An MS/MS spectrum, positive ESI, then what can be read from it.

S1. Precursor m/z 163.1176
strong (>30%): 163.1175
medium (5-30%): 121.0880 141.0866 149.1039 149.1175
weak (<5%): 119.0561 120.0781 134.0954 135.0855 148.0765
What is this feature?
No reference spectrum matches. No confident formula. Losses from the precursor: C2H4 to 135.0855. Retention time: 435 s.

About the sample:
Organism or sample type: Citrus sinensis
MS platform: maXis 4G
Preparation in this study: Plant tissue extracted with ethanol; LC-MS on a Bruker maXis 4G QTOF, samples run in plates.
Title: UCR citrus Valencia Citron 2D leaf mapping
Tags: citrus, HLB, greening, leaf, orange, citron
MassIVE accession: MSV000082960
